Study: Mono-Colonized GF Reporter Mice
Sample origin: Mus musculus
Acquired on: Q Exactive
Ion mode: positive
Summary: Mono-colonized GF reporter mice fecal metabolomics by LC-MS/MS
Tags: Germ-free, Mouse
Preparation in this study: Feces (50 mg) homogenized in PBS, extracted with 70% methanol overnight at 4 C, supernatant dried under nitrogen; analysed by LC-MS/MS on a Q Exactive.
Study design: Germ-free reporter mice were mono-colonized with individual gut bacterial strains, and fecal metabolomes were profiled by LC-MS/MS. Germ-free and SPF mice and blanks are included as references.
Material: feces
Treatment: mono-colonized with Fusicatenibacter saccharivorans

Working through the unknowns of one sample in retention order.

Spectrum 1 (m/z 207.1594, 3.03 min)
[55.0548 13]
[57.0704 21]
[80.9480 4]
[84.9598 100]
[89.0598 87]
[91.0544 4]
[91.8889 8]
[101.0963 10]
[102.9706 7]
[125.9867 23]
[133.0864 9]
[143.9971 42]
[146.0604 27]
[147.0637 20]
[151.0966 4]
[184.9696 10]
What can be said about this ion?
The ion is C10H23O4+. Some main peaks are unassigned, so the spectrum may be mixed.

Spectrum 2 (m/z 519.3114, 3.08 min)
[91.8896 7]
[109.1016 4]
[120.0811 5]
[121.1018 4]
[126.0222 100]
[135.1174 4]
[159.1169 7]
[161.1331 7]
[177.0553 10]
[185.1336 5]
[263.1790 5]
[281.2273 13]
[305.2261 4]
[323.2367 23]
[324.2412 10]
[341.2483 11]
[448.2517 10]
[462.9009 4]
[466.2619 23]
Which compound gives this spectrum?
C25H47N2O7S+; most likely C25H43NO7S as [M+NH4]+. No structure assigned. Estimated probability 0.71.
Structure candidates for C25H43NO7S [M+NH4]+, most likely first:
CC(CC(=O)NCCS(=O)(=O)O)C1CCC2C3C(O)C(O)C4CC(O)CCC4(C)C3CCC12C (in silico): 10%
CC(CC(=O)NCCS(=O)(=O)O)C1CCC2C3C(O)CC4CC(O)CCC4(C)C3CC(O)C12C: 8%
something else: 82%
Peak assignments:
m/z 109.1016 C8H13+
m/z 120.0811 C8H10N+
m/z 121.1018 C9H13+
m/z 126.0222 C2H8NO3S+
m/z 135.1174 C10H15+
m/z 159.1169 C12H15+
m/z 161.1331 C12H17+
m/z 177.0553 C10H9O3+
m/z 185.1336 C14H17+
m/z 281.2273 C21H29+
m/z 341.2483 C23H33O2+
m/z 448.2517 C25H38NO4S+ loss of H9NO3
m/z 466.2619 C25H40NO5S+ loss of 2 H2O + NH3

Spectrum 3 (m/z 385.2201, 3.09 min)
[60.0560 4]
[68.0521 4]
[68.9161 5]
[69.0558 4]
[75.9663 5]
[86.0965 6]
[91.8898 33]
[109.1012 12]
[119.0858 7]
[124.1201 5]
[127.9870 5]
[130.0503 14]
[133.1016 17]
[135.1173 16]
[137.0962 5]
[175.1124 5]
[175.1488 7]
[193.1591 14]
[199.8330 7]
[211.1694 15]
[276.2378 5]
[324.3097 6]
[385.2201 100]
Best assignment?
Fragments with one fitting formula: 137.0962 C9H13O+, 135.1173 C10H15+, 133.1016 C10H13+, 130.0503 C5H8NO3+, 119.0858 C9H11+, 109.1012 C8H13+, 86.0965 C5H12N+.

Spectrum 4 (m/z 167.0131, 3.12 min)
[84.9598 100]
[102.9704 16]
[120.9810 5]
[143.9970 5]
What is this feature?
Likely inorganic or metal-containing ion. Estimated probability 0.80.

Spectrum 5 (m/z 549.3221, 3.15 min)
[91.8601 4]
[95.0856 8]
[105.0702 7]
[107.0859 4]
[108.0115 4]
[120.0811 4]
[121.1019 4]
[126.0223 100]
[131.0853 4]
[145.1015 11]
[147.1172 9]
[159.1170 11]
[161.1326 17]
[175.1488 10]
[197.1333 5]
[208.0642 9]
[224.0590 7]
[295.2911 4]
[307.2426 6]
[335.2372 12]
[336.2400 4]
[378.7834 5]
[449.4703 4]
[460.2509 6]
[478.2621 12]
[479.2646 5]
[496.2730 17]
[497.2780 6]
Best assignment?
C26H49N2O8S+; most likely C26H45NO8S as [M+NH4]+. No structure assigned. Estimated probability 0.78.
Structure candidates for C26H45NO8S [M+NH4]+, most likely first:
CC(CC(O)C(=O)NCCS(=O)(=O)O)C1CC(O)C2C3C(O)CC4CC(O)CCC4(C)C3CCC12C: 15%
CC(CC(O)C(=O)NCCS(=O)(=O)O)C1CCC2C3C(O)C(O)C4CC(O)CCC4(C)C3CCC12C (in silico): 8%
something else: 77%
Peak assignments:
m/z 95.0856 C7H11+
m/z 105.0702 C8H9+
m/z 107.0859 C8H11+
m/z 108.0115 C2H6NO2S+
m/z 120.0811 C8H10N+
m/z 121.1019 C9H13+
m/z 126.0223 C2H8NO3S+
m/z 131.0853 C10H11+
m/z 145.1015 C11H13+
m/z 147.1172 C11H15+
m/z 159.1170 C12H15+
m/z 161.1326 C12H17+
m/z 175.1488 C13H19+
m/z 197.1333 C15H17+
m/z 208.0642 C7H14NO4S+
m/z 224.0590 C7H14NO5S+
m/z 460.2509 C26H38NO4S+ loss of H11NO4
m/z 478.2621 C26H40NO5S+ loss of H9NO3
m/z 496.2730 C26H42NO6S+ loss of 2 H2O + NH3

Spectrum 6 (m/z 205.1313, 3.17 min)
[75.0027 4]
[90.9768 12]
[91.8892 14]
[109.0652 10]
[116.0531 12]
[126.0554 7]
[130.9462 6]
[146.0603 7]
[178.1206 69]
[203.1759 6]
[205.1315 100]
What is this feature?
The ion is C10H18N2NaO+. This scan alone may not settle the call. Estimated probability 0.93.
Peak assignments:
m/z 109.0652 C7H9O+ loss of C3H9N2Na
m/z 178.1206 C9H17NNaO+ loss of HCN
m/z 205.1315 C10H18N2NaO+ precursor

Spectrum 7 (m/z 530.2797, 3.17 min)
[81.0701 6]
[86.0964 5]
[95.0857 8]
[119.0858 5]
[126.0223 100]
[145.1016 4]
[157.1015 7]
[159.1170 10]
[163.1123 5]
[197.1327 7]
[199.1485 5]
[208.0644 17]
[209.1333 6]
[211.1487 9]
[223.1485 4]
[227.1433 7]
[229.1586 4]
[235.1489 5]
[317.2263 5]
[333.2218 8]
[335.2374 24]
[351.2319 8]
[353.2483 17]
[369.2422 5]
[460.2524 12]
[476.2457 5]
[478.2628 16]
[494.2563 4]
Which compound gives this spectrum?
Tentative composition C26H44NO8S+. Likely class: Steroids and steroid derivatives. Estimated probability 0.63.
Peak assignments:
m/z 81.0701 C6H9+
m/z 86.0964 C5H12N+
m/z 95.0857 C7H11+
m/z 119.0858 C9H11+
m/z 126.0223 C2H8NO3S+
m/z 145.1016 C11H13+
m/z 157.1015 C12H13+
m/z 159.1170 C12H15+
m/z 163.1123 C11H15O+
m/z 197.1327 C15H17+
m/z 199.1485 C15H19+
m/z 208.0644 C7H14NO4S+
m/z 209.1333 C16H17+
m/z 211.1487 C16H19+
m/z 223.1485 C17H19+
m/z 227.1433 C16H19O+
m/z 229.1586 C16H21O+
m/z 235.1489 C18H19+
m/z 317.2263 C24H29+
m/z 333.2218 C24H29O+
m/z 335.2374 C24H31O+
m/z 351.2319 C24H31O2+
m/z 353.2483 C24H33O2+
m/z 369.2422 C24H33O3+
m/z 476.2457 C26H38NO5S+ loss of 3 H2O
m/z 494.2563 C26H40NO6S+ loss of 2 H2O

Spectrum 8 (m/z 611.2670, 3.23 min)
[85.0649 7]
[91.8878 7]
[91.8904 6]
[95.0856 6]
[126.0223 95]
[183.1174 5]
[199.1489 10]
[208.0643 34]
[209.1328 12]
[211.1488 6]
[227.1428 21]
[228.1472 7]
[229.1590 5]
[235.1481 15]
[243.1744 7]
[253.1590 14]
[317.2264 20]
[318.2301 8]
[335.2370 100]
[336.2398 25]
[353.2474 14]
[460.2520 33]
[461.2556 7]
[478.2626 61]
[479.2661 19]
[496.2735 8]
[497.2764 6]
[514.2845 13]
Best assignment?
C26H47N2O10S2+; most likely C26H43NO10S2 as [M+NH4]+. No structure assigned. Estimated probability 0.82.
Peak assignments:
m/z 85.0649 C5H9O+
m/z 95.0856 C7H11+
m/z 126.0223 C2H8NO3S+
m/z 183.1174 C14H15+
m/z 199.1489 C15H19+
m/z 208.0643 C7H14NO4S+
m/z 211.1488 C16H19+
m/z 227.1428 C16H19O+
m/z 229.1590 C16H21O+
m/z 243.1744 C17H23O+
m/z 497.2764 C26H41O9+
m/z 514.2845 C26H44NO7S+ loss of H3NO3S

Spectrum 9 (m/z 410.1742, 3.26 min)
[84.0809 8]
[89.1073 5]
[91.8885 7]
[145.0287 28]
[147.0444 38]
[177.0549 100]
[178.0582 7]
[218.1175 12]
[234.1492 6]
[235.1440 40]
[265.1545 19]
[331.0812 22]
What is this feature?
C19H28N3O5S+; most likely C19H27N3O5S as [M+H]+. No structure assigned. This scan alone may not settle the call. Estimated probability 0.72.
Peak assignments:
m/z 84.0809 C5H10N+
m/z 89.1073 C4H13N2+
m/z 145.0287 C9H5O2+
m/z 147.0444 C9H7O2+
m/z 177.0549 C10H9O3+
m/z 218.1175 C13H16NO2+
m/z 234.1492 C14H20NO2+
m/z 235.1440 C13H19N2O2+
m/z 265.1545 C14H21N2O3+

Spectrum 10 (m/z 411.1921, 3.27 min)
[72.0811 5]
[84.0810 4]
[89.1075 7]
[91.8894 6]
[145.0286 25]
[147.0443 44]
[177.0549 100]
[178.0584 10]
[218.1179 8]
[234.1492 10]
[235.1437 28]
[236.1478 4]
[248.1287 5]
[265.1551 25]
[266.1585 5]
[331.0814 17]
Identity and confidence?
Tentatively COc1cc(C=CC(=O)NCCCCNC(=O)C=Cc2ccc(O)cc2)ccc1O (C23H26N2O5, [M+H]+). Estimated probability 0.70.
Structure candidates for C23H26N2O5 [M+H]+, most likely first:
COc1cc(C=CC(=O)NCCCCNC(=O)C=Cc2ccc(O)cc2)ccc1O: 70%
Coumaroyl feruloylputrescine, COc1cc(C=CC(=O)N(CCCCN)C(=O)C=Cc2ccc(O)cc2)ccc1O: 4%
something else: 26%
Peak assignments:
m/z 72.0811 C4H10N+
m/z 84.0810 C5H10N+
m/z 89.1075 C4H13N2+
m/z 145.0286 C9H5O2+
m/z 147.0443 C9H7O2+
m/z 177.0549 C10H9O3+
m/z 218.1179 C13H16NO2+
m/z 234.1492 C14H20NO2+
m/z 235.1437 C13H19N2O2+
m/z 248.1287 C14H18NO3+
m/z 265.1551 C14H21N2O3+

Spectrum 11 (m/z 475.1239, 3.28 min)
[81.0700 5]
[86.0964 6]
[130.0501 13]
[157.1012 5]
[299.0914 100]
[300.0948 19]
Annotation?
[M+H]+ of C23H22O11; a weak lead is Apigenin 7-O-(6''-O-acetylglucoside), CC(=O)OCC1OC(Oc2cc(O)c3c(=O)cc(-c4ccc(O)cc4)oc3c2)C(O)C(O)C1O or something close to it. This scan alone may not settle the call. Estimated probability 0.65.
Peak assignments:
m/z 81.0700 C6H9+
m/z 157.1012 C12H13+
m/z 299.0914 C17H15O5+

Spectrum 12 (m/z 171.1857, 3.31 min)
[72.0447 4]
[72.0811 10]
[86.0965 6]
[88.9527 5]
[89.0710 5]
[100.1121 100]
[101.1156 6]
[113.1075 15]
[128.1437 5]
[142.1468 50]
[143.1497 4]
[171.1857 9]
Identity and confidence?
C10H23N2+; most likely C10H22N2 as [M+H]+. No structure assigned. Estimated probability 0.89.
Structure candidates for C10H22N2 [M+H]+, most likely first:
N,N,N',N'-tetraethylethene-1,2-diamine, CCN(C=CN(CC)CC)CC: 17%
something else: 83%
Peak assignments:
m/z 72.0811 C4H10N+ loss of C6H13N
m/z 86.0965 C5H12N+ loss of C5H11N
m/z 100.1121 C6H14N+ loss of C4H9N
m/z 113.1075 C6H13N2+ loss of C4H10
m/z 128.1437 C8H18N+ loss of C2H5N
m/z 171.1857 C10H23N2+ precursor

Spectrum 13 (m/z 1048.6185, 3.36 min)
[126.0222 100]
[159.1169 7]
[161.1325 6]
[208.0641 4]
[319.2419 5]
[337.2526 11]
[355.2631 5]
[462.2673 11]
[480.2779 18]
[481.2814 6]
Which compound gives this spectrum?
[2M+NH4]+ of C26H45NO7S; a weak lead is taurohyocholic acid, CC(CCC(=O)NCCS(=O)(=O)O)C1CCC2C3C(O)C(O)C4CC(O)CCC4(C)C3CCC12C or something close to it. Likely class: Steroids and steroid derivatives. This ion alone may not settle the call. Estimated probability 0.65.
Peak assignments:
m/z 126.0222 C2H8NO3S+
m/z 159.1169 C12H15+
m/z 161.1325 C12H17+
m/z 208.0641 C7H14NO4S+
m/z 355.2631 C24H35O2+

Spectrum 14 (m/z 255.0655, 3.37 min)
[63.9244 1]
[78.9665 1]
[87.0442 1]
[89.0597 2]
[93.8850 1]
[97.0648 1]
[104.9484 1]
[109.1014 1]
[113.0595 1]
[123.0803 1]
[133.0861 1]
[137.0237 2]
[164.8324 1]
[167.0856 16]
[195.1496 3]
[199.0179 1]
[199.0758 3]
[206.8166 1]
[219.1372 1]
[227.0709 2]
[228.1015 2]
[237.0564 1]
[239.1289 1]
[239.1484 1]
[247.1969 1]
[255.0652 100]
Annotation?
C15H11O4+; most likely C15H10O4 as [M+H]+. No structure assigned. Estimated probability 0.77.
Structure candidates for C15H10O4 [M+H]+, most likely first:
Hispidol, O=C1C(=Cc2ccc(O)cc2)Oc2cc(O)ccc21: 7%
O=Cc1c(C=Cc2ccoc2)oc2ccc(O)cc12: 7%
O=C1C(=Cc2cccc(O)c2)Oc2ccc(O)cc21: 3%
something else: 83%
Peak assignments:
m/z 137.0237 C7H5O3+
m/z 167.0856 C13H11+ loss of C2O4
m/z 199.0758 C13H11O2+ loss of C2O2
m/z 227.0709 C14H11O3+ loss of CO
m/z 255.0652 C15H11O4+ precursor

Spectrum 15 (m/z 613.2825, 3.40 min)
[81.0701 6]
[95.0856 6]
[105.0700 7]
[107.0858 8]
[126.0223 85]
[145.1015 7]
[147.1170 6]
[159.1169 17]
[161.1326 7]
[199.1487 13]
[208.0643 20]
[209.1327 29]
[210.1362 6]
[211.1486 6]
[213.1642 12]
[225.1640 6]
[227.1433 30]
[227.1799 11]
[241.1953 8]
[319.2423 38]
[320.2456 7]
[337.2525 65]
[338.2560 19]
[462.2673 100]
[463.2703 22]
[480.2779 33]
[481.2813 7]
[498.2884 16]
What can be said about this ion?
The ion is C26H49N2O10S2+. Estimated probability 0.99.
Peak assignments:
m/z 81.0701 C6H9+
m/z 95.0856 C7H11+
m/z 105.0700 C8H9+
m/z 107.0858 C8H11+
m/z 126.0223 C2H8NO3S+
m/z 145.1015 C11H13+
m/z 147.1170 C11H15+
m/z 159.1169 C12H15+
m/z 161.1326 C12H17+
m/z 199.1487 C15H19+
m/z 208.0643 C7H14NO4S+
m/z 211.1486 C16H19+
m/z 213.1642 C16H21+
m/z 225.1640 C17H21+
m/z 227.1433 C16H19O+
m/z 227.1799 C17H23+
m/z 241.1953 C18H25+

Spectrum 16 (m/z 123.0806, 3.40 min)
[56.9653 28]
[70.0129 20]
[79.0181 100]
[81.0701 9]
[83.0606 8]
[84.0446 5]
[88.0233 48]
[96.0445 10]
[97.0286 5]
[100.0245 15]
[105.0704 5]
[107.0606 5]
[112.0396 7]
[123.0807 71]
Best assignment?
C8H11O+; most likely C8H10O as [M+H]+. No structure assigned.

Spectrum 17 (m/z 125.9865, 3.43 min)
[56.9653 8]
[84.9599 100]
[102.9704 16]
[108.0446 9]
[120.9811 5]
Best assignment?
Likely calcium adduct ion: CaC3H4NO2+. Estimated probability 0.65.

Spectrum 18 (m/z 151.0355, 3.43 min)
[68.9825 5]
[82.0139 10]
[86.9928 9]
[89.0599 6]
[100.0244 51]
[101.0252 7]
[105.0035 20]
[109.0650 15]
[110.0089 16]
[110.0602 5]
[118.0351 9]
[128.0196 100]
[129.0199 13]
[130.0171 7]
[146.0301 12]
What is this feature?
Likely magnesium adduct ion: MgC5H7N2O2+. Estimated probability 0.79.

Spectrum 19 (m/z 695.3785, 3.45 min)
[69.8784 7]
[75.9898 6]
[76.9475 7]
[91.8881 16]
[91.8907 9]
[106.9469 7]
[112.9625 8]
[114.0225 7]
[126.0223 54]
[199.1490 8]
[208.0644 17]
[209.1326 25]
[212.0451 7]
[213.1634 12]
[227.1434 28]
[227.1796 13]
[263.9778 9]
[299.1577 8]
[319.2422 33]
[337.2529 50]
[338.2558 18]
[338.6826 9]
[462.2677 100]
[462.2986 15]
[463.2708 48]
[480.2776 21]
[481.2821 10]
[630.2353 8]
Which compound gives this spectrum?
The ion is C32H59N2O12S+. Estimated probability 0.93.
Peak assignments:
m/z 126.0223 C2H8NO3S+
m/z 199.1490 C15H19+
m/z 208.0644 C7H14NO4S+
m/z 213.1634 C16H21+
m/z 227.1434 C16H19O+
m/z 227.1796 C17H23+
m/z 299.1577 C18H23N2S+
